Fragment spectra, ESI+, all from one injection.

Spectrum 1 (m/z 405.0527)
87.0438	33
123.0803	20
140.0594	39
152.0599	55
154.0759	30
185.0392	75
186.0419	43
188.0427	35
207.0009	21
217.0151	43	C12H9S2+ (loss of C12H9Cl)
219.0021	94	C12H8ClS+ (loss of C12H10S)
220.9991	42
245.0406	37	C17H9S+ (loss of C7H9ClS)
259.0549	26
261.0736	95	C18H13S+ (loss of C6H5ClS)
262.0777	44
265.0731	22
328.0153	87	C18H13ClS2+•
329.0218	20	C18H14ClS2+ (loss of C6H4)
330.0103	100
Annotation?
Best ion formula, uncertain: C24H18ClS2+. A better scan would help confirm this. (p = 0.74). RT = 694 s

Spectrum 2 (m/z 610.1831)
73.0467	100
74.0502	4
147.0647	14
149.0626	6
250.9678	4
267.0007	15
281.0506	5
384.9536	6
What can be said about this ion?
Likely siloxane background ion. (p = 0.95). RT = 695 s

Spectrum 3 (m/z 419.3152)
57.0705	100	C4H9+
59.0474	27
71.0845	61	C5H11+
85.1022	23
93.0347	29
149.0277	14
161.1299	16
262.0829	8
283.2598	17
Identity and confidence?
Likely formula C26H42O4 ([M+H]+, ion C26H43O4+). Likely class: Benzene and substituted derivatives. A better scan would help confirm this. (p = 0.88). RT = 695 s.
Candidates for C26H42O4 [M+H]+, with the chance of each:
0.16 Diisononyl phthalate, CC(C)CCCCCCOC(=O)c1ccccc1C(=O)OCCCCCCC(C)C
0.07 CC(C)CCCCCCCOC(=O)c1ccccc1C(=O)OCCCCCC(C)C
0.07 CC(C)CCCCCCCCOC(=O)c1ccccc1C(=O)OCCCCC(C)C
0.06 Octyl decyl phthalate, CCCCCCCCCCOC(=O)c1ccccc1C(=O)OCCCCCCCC
0.06 Bis(3,5,5-trimethylhexyl) phthalate, CC(CCOC(=O)c1ccccc1C(=O)OCCC(C)CC(C)(C)C)CC(C)(C)C
0.58 something else

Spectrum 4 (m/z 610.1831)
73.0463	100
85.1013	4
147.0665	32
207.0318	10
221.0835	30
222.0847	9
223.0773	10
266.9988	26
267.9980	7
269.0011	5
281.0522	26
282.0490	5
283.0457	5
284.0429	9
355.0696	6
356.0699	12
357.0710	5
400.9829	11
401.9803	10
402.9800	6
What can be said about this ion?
Likely siloxane background ion. (p = 0.95). RT = 696 s

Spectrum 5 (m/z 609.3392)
57.0703	16	C4H9+
73.0468	68
83.0859	8	C6H11+
146.0845	6
147.0655	100	C6H11O4+
189.0740	22	C6H14NaO5+
215.0872	6
250.9646	8
283.0436	17
326.9638	4
384.9507	6
What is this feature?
Best ion formula, uncertain: C34H50NaO8+. A better scan would help confirm this. (p = 0.67). RT = 698 s

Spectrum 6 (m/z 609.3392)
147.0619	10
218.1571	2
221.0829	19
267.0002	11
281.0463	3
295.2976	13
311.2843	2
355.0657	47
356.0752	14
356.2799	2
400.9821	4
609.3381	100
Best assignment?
Likely siloxane background ion. (p = 0.95). RT = 698 s

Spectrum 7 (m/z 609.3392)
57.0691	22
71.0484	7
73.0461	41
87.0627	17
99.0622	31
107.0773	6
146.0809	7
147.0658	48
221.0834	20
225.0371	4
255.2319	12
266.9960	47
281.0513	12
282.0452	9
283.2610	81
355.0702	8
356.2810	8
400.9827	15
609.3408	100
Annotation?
Small ions: 146.0809 C6H12NO3+, 57.0691 C4H9+. No formula scored well. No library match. RT = 698 s

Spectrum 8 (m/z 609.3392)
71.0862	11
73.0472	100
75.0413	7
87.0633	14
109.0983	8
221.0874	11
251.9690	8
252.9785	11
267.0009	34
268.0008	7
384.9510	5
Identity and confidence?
Likely siloxane background ion. A better scan would help confirm this. (p = 0.93). RT = 699 s

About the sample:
Organism or sample type: Tunicata
MS platform: 6545 Q-TOF LC/MS
Preparation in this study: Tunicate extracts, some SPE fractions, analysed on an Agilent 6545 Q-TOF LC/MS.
Material: tunicate
Method: Agilent 6545 Q-TOF LC/MS
Dataset: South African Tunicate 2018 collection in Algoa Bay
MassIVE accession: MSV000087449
